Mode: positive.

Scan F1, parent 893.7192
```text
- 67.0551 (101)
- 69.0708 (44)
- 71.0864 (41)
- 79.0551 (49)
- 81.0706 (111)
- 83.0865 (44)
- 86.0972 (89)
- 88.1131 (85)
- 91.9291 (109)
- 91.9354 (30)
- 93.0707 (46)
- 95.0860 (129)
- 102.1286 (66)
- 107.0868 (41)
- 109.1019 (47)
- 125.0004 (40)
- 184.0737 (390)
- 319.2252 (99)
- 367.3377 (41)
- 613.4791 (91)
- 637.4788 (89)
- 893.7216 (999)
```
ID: Fragments with one fitting formula: 109.1019 C8H13+, 107.0868 C8H11+, 102.1286 C6H16N+, 95.0860 C7H11+, 93.0707 C7H9+, 88.1131 C5H14N+, 86.0972 C5H12N+, 83.0865 C6H11+, 81.0706 C6H9+, 79.0551 C6H7+, 71.0864 C5H11+, 69.0708 C5H9+, 67.0551 C5H7+. Retention 881 s.

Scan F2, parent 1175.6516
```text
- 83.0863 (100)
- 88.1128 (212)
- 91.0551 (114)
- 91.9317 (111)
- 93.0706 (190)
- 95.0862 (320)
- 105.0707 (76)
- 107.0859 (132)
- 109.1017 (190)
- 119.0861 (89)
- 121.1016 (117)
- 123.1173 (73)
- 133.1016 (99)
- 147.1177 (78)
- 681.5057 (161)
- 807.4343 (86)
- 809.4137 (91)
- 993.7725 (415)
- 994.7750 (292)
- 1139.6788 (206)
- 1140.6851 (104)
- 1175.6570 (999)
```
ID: Neutral losses: HCl to 1139.6788. Fragments with one fitting formula: 147.1177 C11H15+, 123.1173 C9H15+, 119.0861 C9H11+, 109.1017 C8H13+, 105.0707 C8H9+, 95.0862 C7H11+, 93.0706 C7H9+, 91.0551 C7H7+, 88.1128 C5H14N+, 83.0863 C6H11+. Retention 881 s.

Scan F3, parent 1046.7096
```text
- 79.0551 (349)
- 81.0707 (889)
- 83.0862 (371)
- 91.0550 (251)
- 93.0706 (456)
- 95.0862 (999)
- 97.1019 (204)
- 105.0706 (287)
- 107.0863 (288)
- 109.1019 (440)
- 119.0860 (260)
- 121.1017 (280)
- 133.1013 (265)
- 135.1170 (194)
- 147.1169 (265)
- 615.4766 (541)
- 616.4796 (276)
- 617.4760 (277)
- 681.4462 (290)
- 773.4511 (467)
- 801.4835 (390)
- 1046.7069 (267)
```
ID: Fragments with one fitting formula: 121.1017 C9H13+, 119.0860 C9H11+, 109.1019 C8H13+, 107.0863 C8H11+, 105.0706 C8H9+, 97.1019 C7H13+, 95.0862 C7H11+, 93.0706 C7H9+, 91.0550 C7H7+, 83.0862 C6H11+, 81.0707 C6H9+, 79.0551 C6H7+. Retention 881 s.

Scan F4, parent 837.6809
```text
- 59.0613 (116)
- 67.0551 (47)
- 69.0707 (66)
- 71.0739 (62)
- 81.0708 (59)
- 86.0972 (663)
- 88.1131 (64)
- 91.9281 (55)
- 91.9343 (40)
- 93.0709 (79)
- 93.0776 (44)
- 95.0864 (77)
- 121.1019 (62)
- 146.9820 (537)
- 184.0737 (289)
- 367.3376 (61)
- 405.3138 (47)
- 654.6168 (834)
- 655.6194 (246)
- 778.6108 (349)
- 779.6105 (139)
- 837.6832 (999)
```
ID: Ion C47H95N2NaO6P+, likely [M+Na]+ of C47H95N2O6P; structure open. Likely class: Sphingolipids. (p = 0.88). Retention 882 s.
Annotated peaks: 59.0613 C2H7N2+ | 67.0551 C5H7+ | 69.0707 C5H9+ | 81.0708 C6H9+ | 86.0972 C5H12N+ | 88.1131 C5H14N+ | 93.0709 C7H9+ | 95.0864 C7H11+ | 121.1019 C9H13+ | 778.6108 C44H86NNaO6P+ | 779.6105 C43H85N2NaO6P+ | 837.6832 C47H95N2NaO6P+ (precursor)

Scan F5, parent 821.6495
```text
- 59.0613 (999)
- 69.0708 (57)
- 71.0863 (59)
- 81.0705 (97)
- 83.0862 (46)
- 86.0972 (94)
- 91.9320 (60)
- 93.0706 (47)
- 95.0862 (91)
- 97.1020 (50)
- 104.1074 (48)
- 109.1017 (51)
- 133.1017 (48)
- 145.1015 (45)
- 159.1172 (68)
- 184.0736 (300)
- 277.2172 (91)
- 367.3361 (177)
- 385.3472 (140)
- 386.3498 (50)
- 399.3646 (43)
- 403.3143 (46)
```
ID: Fragments with one fitting formula: 109.1017 C8H13+, 95.0862 C7H11+, 86.0972 C5H12N+, 81.0705 C6H9+, 71.0863 C5H11+, 69.0708 C5H9+, 59.0613 C2H7N2+. Retention 882 s.

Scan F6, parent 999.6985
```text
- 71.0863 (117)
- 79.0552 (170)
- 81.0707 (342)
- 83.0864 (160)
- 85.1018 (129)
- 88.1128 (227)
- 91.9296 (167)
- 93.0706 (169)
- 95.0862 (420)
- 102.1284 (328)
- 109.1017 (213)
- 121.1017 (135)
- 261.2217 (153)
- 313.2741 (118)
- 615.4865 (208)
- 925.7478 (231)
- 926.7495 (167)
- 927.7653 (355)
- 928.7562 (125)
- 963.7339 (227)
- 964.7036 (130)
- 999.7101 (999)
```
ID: Fragments with one fitting formula: 121.1017 C9H13+, 109.1017 C8H13+, 102.1284 C6H16N+, 95.0862 C7H11+, 93.0706 C7H9+, 88.1128 C5H14N+, 85.1018 C6H13+, 83.0864 C6H11+, 81.0707 C6H9+, 79.0552 C6H7+, 71.0863 C5H11+. Retention 882 s.

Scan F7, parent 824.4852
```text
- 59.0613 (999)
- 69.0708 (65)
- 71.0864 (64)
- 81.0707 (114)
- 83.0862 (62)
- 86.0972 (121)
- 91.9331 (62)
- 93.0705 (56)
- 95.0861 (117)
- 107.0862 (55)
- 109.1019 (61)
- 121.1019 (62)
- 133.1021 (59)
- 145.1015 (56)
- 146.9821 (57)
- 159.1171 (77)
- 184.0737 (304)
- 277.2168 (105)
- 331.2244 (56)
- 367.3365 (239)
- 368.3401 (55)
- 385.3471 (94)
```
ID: Fragments with one fitting formula: 133.1021 C10H13+, 121.1019 C9H13+, 109.1019 C8H13+, 107.0862 C8H11+, 95.0861 C7H11+, 93.0705 C7H9+, 86.0972 C5H12N+, 83.0862 C6H11+, 81.0707 C6H9+, 71.0864 C5H11+, 69.0708 C5H9+, 59.0613 C2H7N2+. Retention 882 s.

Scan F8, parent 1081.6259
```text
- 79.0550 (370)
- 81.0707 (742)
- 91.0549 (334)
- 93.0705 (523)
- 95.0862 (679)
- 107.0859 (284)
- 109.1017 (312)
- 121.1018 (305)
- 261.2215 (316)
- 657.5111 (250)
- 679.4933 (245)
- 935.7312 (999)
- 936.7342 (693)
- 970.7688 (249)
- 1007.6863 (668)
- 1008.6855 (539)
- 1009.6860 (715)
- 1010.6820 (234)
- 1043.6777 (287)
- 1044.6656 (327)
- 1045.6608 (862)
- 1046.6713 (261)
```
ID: Neutral losses: HCl to 1045.6608. Fragments with one fitting formula: 121.1018 C9H13+, 109.1017 C8H13+, 107.0859 C8H11+, 95.0862 C7H11+, 93.0705 C7H9+, 91.0549 C7H7+, 81.0707 C6H9+, 79.0550 C6H7+. Retention 882 s.

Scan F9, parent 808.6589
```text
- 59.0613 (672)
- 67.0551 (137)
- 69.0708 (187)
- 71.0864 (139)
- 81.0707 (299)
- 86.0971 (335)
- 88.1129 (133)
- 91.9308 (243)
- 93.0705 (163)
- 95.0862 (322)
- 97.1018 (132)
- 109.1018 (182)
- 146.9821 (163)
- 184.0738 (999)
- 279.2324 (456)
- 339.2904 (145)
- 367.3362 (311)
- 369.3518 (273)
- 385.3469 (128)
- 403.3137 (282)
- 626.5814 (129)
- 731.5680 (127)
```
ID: Fragments with one fitting formula: 109.1018 C8H13+, 97.1018 C7H13+, 95.0862 C7H11+, 93.0705 C7H9+, 88.1129 C5H14N+, 86.0971 C5H12N+, 81.0707 C6H9+, 71.0864 C5H11+, 69.0708 C5H9+, 67.0551 C5H7+, 59.0613 C2H7N2+. Retention 883 s.

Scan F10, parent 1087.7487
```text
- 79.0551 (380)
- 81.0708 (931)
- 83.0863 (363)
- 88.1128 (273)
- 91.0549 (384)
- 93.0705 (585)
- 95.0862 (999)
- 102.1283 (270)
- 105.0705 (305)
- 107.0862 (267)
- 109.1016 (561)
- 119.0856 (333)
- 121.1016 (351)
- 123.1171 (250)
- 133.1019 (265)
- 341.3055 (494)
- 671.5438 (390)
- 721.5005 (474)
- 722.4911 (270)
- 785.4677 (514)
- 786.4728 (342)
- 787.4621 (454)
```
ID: Fragments with one fitting formula: 133.1019 C10H13+, 121.1016 C9H13+, 109.1016 C8H13+, 107.0862 C8H11+, 105.0705 C8H9+, 102.1283 C6H16N+, 95.0862 C7H11+, 93.0705 C7H9+, 91.0549 C7H7+, 88.1128 C5H14N+, 83.0863 C6H11+, 81.0708 C6H9+, 79.0551 C6H7+. Retention 883 s.

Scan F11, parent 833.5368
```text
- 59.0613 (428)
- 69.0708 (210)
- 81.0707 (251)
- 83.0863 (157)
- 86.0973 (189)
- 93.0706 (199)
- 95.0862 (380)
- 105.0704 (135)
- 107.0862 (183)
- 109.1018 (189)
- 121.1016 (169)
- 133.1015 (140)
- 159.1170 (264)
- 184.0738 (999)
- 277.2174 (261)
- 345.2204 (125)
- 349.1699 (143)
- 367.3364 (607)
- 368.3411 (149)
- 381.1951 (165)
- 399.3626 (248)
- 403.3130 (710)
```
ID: Fragments with one fitting formula: 109.1018 C8H13+, 107.0862 C8H11+, 105.0704 C8H9+, 95.0862 C7H11+, 93.0706 C7H9+, 86.0973 C5H12N+, 83.0863 C6H11+, 81.0707 C6H9+, 69.0708 C5H9+, 59.0613 C2H7N2+. Retention 884 s.

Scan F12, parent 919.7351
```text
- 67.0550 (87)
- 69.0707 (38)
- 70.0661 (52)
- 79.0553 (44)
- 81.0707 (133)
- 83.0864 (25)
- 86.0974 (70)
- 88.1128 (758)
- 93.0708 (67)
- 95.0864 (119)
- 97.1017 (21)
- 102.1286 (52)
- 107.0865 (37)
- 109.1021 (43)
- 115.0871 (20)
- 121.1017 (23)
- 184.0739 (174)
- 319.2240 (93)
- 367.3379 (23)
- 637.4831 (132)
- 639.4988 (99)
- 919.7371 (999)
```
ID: Best ion formula, uncertain: C57H100NaO7+. Likely class: Glycerolipids. (p = 0.90). Retention 884 s.
Annotated peaks: 67.0550 C5H7+ | 69.0707 C5H9+ | 79.0553 C6H7+ | 81.0707 C6H9+ | 93.0708 C7H9+ | 95.0864 C7H11+ | 107.0865 C8H11+ | 109.1021 C8H13+ | 319.2240 C18H32NaO3+ | 919.7371 C57H100NaO7+ (precursor)

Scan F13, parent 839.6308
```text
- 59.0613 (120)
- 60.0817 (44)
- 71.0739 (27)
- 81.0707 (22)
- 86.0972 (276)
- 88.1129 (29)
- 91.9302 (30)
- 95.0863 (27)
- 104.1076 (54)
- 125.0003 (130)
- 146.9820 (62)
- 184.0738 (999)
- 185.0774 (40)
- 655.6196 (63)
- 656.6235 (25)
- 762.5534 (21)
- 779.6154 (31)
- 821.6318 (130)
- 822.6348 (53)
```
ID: Fragments with one fitting formula: 104.1076 C5H14NO+, 86.0972 C5H12N+, 59.0613 C2H7N2+. Retention 885 s.

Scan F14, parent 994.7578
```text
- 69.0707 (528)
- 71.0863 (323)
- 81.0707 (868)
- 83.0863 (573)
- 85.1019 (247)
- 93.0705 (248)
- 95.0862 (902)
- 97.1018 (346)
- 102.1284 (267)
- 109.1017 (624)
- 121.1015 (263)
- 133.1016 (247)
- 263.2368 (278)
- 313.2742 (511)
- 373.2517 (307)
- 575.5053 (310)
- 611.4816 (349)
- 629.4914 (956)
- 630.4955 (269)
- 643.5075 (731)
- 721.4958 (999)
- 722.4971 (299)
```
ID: Fragments with one fitting formula: 109.1017 C8H13+, 102.1284 C6H16N+, 97.1018 C7H13+, 95.0862 C7H11+, 93.0705 C7H9+, 85.1019 C6H13+, 83.0863 C6H11+, 81.0707 C6H9+, 71.0863 C5H11+, 69.0707 C5H9+. Retention 886 s.

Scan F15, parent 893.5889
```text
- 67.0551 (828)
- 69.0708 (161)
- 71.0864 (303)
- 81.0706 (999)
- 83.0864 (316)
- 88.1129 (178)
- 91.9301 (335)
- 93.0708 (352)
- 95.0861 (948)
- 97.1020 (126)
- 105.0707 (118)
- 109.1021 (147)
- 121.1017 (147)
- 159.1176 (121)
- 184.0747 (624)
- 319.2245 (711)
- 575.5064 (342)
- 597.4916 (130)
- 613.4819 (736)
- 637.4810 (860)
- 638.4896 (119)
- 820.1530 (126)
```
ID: Fragments with one fitting formula: 159.1176 C12H15+, 121.1017 C9H13+, 109.1021 C8H13+, 105.0707 C8H9+, 97.1020 C7H13+, 95.0861 C7H11+, 93.0708 C7H9+, 88.1129 C5H14N+, 83.0864 C6H11+, 81.0706 C6H9+, 71.0864 C5H11+, 69.0708 C5H9+, 67.0551 C5H7+. Retention 886 s.

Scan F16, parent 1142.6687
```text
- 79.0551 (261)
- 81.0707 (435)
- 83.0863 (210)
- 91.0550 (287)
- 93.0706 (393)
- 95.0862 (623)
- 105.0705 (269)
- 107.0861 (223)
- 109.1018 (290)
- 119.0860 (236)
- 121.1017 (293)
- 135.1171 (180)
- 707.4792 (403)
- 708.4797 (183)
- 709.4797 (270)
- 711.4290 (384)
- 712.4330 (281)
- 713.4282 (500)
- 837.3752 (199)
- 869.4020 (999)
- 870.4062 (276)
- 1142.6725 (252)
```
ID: Fragments with one fitting formula: 121.1017 C9H13+, 119.0860 C9H11+, 109.1018 C8H13+, 107.0861 C8H11+, 105.0705 C8H9+, 95.0862 C7H11+, 93.0706 C7H9+, 91.0550 C7H7+, 83.0863 C6H11+, 81.0707 C6H9+, 79.0551 C6H7+. Retention 886 s.

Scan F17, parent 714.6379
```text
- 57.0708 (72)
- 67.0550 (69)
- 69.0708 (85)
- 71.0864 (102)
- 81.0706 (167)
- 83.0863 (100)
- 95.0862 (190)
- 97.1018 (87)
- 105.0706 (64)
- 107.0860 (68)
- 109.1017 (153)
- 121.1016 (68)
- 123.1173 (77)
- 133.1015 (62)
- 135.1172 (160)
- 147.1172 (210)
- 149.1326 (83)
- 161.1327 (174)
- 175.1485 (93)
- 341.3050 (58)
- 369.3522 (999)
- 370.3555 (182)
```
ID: Best ion formula, uncertain: C46H84NO4+. (p = 0.76). Retention 886 s.
Annotated peaks: 57.0708 C4H9+ | 67.0550 C5H7+ | 69.0708 C5H9+ | 71.0864 C5H11+ | 81.0706 C6H9+ | 83.0863 C6H11+ | 95.0862 C7H11+ | 97.1018 C7H13+ | 105.0706 C8H9+ | 107.0860 C8H11+ | 109.1017 C8H13+ | 121.1016 C9H13+ | 123.1173 C9H15+ | 133.1015 C10H13+ | 135.1172 C10H15+ | 147.1172 C11H15+ | 149.1326 C11H17+ | 161.1327 C12H17+ | 175.1485 C13H19+ | 341.3050 C21H41O3+ | 369.3522 C27H45+

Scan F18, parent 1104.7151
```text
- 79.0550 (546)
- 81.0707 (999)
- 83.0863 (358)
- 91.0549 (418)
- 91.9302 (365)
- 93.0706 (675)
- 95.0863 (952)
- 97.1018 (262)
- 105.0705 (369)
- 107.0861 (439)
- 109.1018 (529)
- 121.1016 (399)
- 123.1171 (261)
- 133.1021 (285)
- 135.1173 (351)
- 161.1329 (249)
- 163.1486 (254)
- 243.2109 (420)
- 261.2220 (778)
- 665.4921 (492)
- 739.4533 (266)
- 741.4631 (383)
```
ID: Fragments with one fitting formula: 133.1021 C10H13+, 109.1018 C8H13+, 107.0861 C8H11+, 105.0705 C8H9+, 97.1018 C7H13+, 95.0863 C7H11+, 93.0706 C7H9+, 91.0549 C7H7+, 83.0863 C6H11+, 81.0707 C6H9+, 79.0550 C6H7+. Retention 887 s.

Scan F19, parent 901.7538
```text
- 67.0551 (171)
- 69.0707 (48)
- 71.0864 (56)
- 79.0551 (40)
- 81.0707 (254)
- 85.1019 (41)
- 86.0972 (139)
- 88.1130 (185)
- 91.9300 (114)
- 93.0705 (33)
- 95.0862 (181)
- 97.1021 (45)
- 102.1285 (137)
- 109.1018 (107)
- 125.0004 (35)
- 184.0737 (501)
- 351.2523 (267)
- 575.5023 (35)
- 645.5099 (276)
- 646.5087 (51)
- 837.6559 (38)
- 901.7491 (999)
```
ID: Fragments with one fitting formula: 109.1018 C8H13+, 102.1285 C6H16N+, 97.1021 C7H13+, 95.0862 C7H11+, 93.0705 C7H9+, 88.1130 C5H14N+, 86.0972 C5H12N+, 85.1019 C6H13+, 81.0707 C6H9+, 79.0551 C6H7+, 71.0864 C5H11+, 69.0707 C5H9+, 67.0551 C5H7+. Retention 887 s.

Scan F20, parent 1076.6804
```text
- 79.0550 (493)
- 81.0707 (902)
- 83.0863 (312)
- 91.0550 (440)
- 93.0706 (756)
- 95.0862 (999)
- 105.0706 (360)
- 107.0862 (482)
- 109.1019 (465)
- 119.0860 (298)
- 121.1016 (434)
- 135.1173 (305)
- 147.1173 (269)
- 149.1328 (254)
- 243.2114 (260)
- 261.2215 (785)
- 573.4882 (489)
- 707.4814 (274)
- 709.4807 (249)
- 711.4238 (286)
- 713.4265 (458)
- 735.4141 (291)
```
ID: Fragments with one fitting formula: 119.0860 C9H11+, 109.1019 C8H13+, 107.0862 C8H11+, 105.0706 C8H9+, 95.0862 C7H11+, 93.0706 C7H9+, 91.0550 C7H7+, 83.0863 C6H11+, 81.0707 C6H9+, 79.0550 C6H7+. Retention 888 s.

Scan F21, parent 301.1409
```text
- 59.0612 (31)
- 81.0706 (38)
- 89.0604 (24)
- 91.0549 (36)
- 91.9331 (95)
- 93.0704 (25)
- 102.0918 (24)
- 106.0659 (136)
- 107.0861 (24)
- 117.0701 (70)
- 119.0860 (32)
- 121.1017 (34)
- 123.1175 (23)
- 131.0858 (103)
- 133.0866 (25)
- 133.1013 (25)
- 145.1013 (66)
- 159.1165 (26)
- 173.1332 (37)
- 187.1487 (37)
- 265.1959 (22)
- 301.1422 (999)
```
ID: Best ion formula, uncertain: C16H22NaO4+. (p = 0.58). Retention 888 s.
Annotated peaks: 81.0706 C6H9+ | 91.0549 C7H7+ | 93.0704 C7H9+ | 107.0861 C8H11+ | 117.0701 C9H9+ | 119.0860 C9H11+ | 121.1017 C9H13+ | 123.1175 C9H15+ | 131.0858 C10H11+ | 133.1013 C10H13+ | 145.1013 C11H13+ | 173.1332 C13H17+ | 187.1487 C14H19+ | 301.1422 C16H22NaO4+ (precursor)

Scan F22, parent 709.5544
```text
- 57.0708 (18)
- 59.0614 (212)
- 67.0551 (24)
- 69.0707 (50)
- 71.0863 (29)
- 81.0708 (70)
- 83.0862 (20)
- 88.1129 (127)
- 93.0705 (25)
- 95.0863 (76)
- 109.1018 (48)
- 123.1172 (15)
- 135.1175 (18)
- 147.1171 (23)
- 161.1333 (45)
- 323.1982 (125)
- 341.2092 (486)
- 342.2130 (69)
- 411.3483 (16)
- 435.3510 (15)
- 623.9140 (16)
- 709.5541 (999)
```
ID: Fragments with one fitting formula: 161.1333 C12H17+, 109.1018 C8H13+, 95.0863 C7H11+, 93.0705 C7H9+, 88.1129 C5H14N+, 81.0708 C6H9+, 71.0863 C5H11+, 69.0707 C5H9+, 59.0614 C2H7N2+. Retention 888 s.

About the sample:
Species: Homo sapiens
Mass spectrometer: Q-Exactive
Preparation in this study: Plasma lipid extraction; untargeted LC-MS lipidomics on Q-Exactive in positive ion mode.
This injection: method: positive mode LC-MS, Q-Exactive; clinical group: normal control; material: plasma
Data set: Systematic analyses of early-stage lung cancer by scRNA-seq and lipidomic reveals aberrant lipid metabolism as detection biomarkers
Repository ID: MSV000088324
